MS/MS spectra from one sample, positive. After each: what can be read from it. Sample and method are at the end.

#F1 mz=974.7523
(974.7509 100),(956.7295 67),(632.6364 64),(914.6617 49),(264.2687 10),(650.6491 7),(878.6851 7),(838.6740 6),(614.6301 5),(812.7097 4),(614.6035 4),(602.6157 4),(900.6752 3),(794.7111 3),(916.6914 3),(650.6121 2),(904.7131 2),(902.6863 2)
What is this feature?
Tentative composition C54H104NO13+. RT 488 s.

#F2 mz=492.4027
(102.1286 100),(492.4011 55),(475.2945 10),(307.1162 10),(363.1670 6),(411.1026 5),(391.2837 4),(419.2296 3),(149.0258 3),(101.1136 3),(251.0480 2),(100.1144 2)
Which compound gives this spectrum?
By mass alone: 102.1286 C6H16N+. Candidate ion formulas, none certain: C30H54NO4+, score 0.24. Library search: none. RT 466 s.

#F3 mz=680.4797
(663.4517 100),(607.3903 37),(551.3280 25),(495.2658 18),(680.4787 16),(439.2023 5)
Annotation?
Likely Tris(2,4-di-tert-butylphenyl)phosphate, CC(C)(C)c1ccc(OP(=O)(Oc2ccc(C(C)(C)C)cc2C(C)(C)C)Oc2ccc(C(C)(C)C)cc2C(C)(C)C)c(C(C)(C)C)c1 (C42H63O4P, [M+NH4]+). Class: Organic phosphoric acids and derivatives. (p = 0.73). RT 454 s.
Peak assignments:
  m/z 680.4787 precursor
  m/z 663.4517 C42H64O4P+
  m/z 607.3903 C38H56O4P+
  m/z 551.3280 C34H48O4P+
  m/z 495.2658 C30H40O4P+
  m/z 439.2023 C26H32O4P+
Candidates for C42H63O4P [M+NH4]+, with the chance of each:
  Tris(2,4-di-tert-butylphenyl)phosphate, CC(C)(C)c1ccc(OP(=O)(Oc2ccc(C(C)(C)C)cc2C(C)(C)C)Oc2ccc(C(C)(C)C)cc2C(C)(C)C)c(C(C)(C)C)c1 (73%)
  tris(3,5-ditert-butylphenyl) phosphate, CC(C)(C)c1cc(OP(=O)(Oc2cc(C(C)(C)C)cc(C(C)(C)C)c2)Oc2cc(C(C)(C)C)cc(C(C)(C)C)c2)cc(C(C)(C)C)c1 (4%)
  not listed (23%)

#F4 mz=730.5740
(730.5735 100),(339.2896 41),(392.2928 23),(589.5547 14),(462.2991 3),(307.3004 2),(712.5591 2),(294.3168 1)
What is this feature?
Tentatively the lipid PE O-36:2 (C41H80NO7P, [M+H]+). (p = 0.55). RT 459 s.
Peak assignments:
  m/z 730.5735 precursor
  m/z 712.5591 C41H79NO6P+
  m/z 589.5547 C39H73O3+
  m/z 462.2991 C23H45NO6P+
  m/z 339.2896 C21H39O3+
  m/z 307.3004 C21H39O+

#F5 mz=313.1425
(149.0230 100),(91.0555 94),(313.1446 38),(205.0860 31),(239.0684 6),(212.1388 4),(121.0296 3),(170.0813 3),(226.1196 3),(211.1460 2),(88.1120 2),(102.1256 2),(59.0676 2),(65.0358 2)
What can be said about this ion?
Likely Benzyl butyl phthalate, CCCCOC(=O)c1ccccc1C(=O)OCc1ccccc1 or a close isomer (C19H20O4, [M+H]+). Class: Benzene and substituted derivatives. A better scan would help confirm this. (p = 0.80). RT 484 s.
Peak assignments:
  m/z 313.1446 precursor
  m/z 205.0860 C12H13O3+
  m/z 149.0230 C8H5O3+
Candidates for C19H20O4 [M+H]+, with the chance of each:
  Benzyl butyl phthalate, CCCCOC(=O)c1ccccc1C(=O)OCc1ccccc1 (80%)
  not listed (20%)

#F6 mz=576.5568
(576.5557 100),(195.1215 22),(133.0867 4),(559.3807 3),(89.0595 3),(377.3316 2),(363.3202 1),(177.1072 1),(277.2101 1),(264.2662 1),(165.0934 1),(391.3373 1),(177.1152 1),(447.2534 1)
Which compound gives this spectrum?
Tentative composition C34H74NO5+. A better scan would help confirm this. (p = 0.73). RT 446 s.
Peak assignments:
  m/z 576.5557 precursor
  m/z 195.1215 C8H19O5+
Candidates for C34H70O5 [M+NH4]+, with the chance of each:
  CCCCCCCCCCCCCCCCCCCCCCCCCCOCCOCCOCCOCCO (in silico) (10%)
  CCCCCCCCCCCCCOCCOCCOCCOCCOCCCCCCCCCCCCC (4%)
  not listed (86%)

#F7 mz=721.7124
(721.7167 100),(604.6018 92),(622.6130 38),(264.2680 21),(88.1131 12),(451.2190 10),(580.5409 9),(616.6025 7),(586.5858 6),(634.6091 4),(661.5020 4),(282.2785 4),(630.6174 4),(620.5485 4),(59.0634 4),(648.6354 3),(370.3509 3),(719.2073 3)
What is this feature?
By mass alone: 88.1131 C5H14N+. Candidate ion formulas, none certain: C46H93N2O3+, score 0.09. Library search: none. RT 502 s.

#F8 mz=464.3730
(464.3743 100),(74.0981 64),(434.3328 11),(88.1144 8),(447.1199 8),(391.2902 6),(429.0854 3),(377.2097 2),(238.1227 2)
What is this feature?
Tentative composition C28H50NO4+. A better scan would help confirm this. RT 499 s.

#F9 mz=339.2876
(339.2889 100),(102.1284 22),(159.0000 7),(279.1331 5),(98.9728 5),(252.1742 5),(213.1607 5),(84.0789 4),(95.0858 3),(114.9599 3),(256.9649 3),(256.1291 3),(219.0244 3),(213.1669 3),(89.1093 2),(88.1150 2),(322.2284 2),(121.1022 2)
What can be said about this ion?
By mass alone: 121.1022 C9H13+, 102.1284 C6H16N+, 95.0858 C7H11+. Formula: undetermined. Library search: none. RT 484 s.

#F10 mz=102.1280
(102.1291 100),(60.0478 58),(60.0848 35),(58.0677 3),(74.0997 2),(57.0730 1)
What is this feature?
Tentative composition C6H16N+. RT 448 s.

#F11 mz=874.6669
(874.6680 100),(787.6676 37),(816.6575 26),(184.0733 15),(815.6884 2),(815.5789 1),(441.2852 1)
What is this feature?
Tentative composition C52H93NO7P+. (p = 0.65). RT 458 s.
Peak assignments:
  m/z 874.6680 precursor
  m/z 816.6575 C50H91NO5P+
  m/z 184.0733 C5H15NO4P+

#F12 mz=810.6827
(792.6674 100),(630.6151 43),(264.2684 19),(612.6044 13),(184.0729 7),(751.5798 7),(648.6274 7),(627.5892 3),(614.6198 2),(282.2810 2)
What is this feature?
Tentatively the lipid HexCer 42:2;O2 (C48H91NO8, [M+H]+). (p = 0.55). RT 475 s.
Peak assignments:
  m/z 792.6674 C48H90NO7+
  m/z 648.6274 C42H82NO3+
  m/z 630.6151 C42H80NO2+
  m/z 264.2684 C18H34N+

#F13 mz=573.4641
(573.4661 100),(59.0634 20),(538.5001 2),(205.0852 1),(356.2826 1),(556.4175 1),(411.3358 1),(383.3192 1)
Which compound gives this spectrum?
Ion formula C35H66KO3+; adduct and structure open. This ion alone may not settle the call. RT 446 s.

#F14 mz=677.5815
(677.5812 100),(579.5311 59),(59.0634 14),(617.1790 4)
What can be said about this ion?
Candidate ion formulas, none certain: C41H77N2O5+, score 0.11. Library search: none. RT 464 s.

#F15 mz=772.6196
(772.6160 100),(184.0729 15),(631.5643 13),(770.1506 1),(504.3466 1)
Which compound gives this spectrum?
Likely formula C44H86NO7P ([M+H]+, ion C44H87NO7P+). A better scan would help confirm this. (p = 0.76). RT 450 s.
Peak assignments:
  m/z 772.6160 precursor
  m/z 631.5643 C41H75O4+
  m/z 184.0729 C5H15NO4P+

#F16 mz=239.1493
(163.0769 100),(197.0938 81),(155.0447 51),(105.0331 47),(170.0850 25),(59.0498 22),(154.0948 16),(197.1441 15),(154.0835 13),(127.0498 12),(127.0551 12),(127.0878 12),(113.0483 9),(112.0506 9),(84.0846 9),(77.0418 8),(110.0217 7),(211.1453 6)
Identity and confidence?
By mass alone: 127.0878 C6H11N2O+, 127.0498 C5H7N2O2+, 59.0498 C3H7O+. Formula: undetermined. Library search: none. RT 451 s.

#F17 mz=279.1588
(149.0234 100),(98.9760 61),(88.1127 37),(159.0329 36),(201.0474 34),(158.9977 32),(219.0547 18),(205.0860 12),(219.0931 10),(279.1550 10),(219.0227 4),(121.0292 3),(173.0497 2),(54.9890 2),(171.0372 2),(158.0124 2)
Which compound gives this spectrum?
Reads as calcium adduct ion (CaC10H27N2O4+). (p = 0.73). RT 504 s.

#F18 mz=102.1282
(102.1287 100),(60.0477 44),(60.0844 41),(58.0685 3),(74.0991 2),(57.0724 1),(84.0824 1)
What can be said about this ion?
Tentative composition C6H16N+. RT 476 s.

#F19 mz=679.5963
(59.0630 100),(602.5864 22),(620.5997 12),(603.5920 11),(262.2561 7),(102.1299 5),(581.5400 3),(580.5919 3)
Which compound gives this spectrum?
Tentative composition C41H79N2O5+. This ion alone may not settle the call. RT 483 s.

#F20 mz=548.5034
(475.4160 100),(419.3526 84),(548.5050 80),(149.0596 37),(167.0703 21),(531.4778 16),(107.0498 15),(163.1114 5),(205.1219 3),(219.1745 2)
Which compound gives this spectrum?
Likely Irganox 1076, CCCCCCCCCCCCCCCCCCOC(=O)CCc1cc(C(C)(C)C)c(O)c(C(C)(C)C)c1 or a close isomer (C35H62O3, [M+NH4]+). Class: Fatty Acyls. (p = 0.87). RT 489 s.
Peak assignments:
  m/z 548.5050 precursor
  m/z 531.4778 C35H63O3+
  m/z 475.4160 C31H55O3+
  m/z 419.3526 C27H47O3+
  m/z 167.0703 C9H11O3+
  m/z 163.1114 C11H15O+
  m/z 149.0596 C9H9O2+
  m/z 107.0498 C7H7O+
Candidates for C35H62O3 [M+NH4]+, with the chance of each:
  Irganox 1076, CCCCCCCCCCCCCCCCCCOC(=O)CCc1cc(C(C)(C)C)c(O)c(C(C)(C)C)c1 (39%)
  octadecyl 3-(2,3-ditert-butyl-4-hydroxyphenyl)propanoate, CCCCCCCCCCCCCCCCCCOC(=O)CCc1ccc(O)c(C(C)(C)C)c1C(C)(C)C (3%)
  not listed (58%)

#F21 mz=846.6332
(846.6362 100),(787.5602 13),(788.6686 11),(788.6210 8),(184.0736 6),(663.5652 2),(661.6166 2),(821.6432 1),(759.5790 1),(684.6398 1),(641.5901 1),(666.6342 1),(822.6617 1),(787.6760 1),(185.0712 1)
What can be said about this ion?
Likely formula C48H90NO7P ([M+Na]+, ion C48H90NNaO7P+). Class: Glycerophospholipids. A better scan would help confirm this. (p = 0.83). RT 452 s.
Peak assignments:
  m/z 846.6362 precursor
  m/z 787.5602 C45H81NaO7P+

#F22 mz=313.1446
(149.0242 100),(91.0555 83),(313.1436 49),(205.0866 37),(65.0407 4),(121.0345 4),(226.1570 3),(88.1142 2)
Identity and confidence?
Likely Benzyl butyl phthalate, CCCCOC(=O)c1ccccc1C(=O)OCc1ccccc1 or a close isomer (C19H20O4, [M+H]+). Class: Benzene and substituted derivatives. A better scan would help confirm this. (p = 0.77). RT 451 s.
Peak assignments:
  m/z 313.1436 precursor
  m/z 205.0866 C12H13O3+
  m/z 149.0242 C8H5O3+
Candidates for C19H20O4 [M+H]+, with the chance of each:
  Benzyl butyl phthalate, CCCCOC(=O)c1ccccc1C(=O)OCc1ccccc1 (77%)
  not listed (23%)

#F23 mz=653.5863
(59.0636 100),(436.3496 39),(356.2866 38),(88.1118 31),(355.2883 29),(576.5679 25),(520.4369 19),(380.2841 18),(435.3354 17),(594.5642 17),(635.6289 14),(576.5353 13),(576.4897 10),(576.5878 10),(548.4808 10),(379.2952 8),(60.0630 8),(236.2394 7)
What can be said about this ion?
Tentative composition C39H77N2O5+. A better scan would help confirm this. RT 480 s.

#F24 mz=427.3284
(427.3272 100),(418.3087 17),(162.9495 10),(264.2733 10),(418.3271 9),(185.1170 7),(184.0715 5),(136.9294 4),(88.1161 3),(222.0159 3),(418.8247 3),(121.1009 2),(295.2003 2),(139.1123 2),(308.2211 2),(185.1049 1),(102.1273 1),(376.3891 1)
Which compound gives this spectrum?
By mass alone: 139.1123 C9H15O+, 121.1009 C9H13+, 102.1273 C6H16N+. Formula: undetermined. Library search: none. RT 489 s.

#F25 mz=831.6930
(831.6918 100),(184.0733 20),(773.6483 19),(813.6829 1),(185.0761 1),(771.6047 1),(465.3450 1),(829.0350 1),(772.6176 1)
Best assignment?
Likely the lipid SM 42:1;O3 (C47H95N2O7P, [M+H]+). A better scan would help confirm this. (p = 0.75). RT 445 s.
Peak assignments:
  m/z 831.6918 precursor
  m/z 813.6829 C47H94N2O6P+
  m/z 773.6483 C44H90N2O6P+
  m/z 184.0733 C5H15NO4P+

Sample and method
Organism or sample type: Homo sapiens
This injection: clinical group: healthy control; treatment: rest; method: reversed-phase LC-MS, positive mode, QTOF; material: plasma
Study: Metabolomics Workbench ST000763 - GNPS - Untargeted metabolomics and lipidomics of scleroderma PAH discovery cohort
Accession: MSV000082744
